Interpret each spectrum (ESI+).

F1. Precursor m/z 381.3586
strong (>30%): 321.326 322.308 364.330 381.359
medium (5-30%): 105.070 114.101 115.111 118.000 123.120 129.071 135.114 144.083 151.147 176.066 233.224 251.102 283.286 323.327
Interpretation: Mass differences fit NH3 to 364.330. Fragment formulas: 364.330 C22H42N3O+, 322.308 C21H40NO+, 321.326 C21H41N2+, 114.101 C5H12N3+. Likely formula C22H44N4O ([M+H]+, ion C22H45N4O+). Class: Fatty Acyls. Retention 6.1 min.

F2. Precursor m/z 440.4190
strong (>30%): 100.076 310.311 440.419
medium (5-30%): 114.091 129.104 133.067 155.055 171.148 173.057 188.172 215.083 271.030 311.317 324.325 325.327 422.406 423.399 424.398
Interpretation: Mass differences fit H2O to 422.406. Fragments with one fitting formula: 100.076 C5H10NO+. Formula candidates: C26H54N3O2+, score 0.73. The first would be C26H53N3O2 as [M+H]+. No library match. Retention 6.1 min.

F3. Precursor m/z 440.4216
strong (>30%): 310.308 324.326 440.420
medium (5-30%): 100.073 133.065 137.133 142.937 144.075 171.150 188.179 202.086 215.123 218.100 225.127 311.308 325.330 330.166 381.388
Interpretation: Fragments with one fitting formula: 171.150 C9H19N2O+, 137.133 C10H17+. Formula: undetermined. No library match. Retention 6.2 min.

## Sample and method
Organism or sample type: Actinomycetes
Study: T ISH SEVEN STRAIN MODELLING
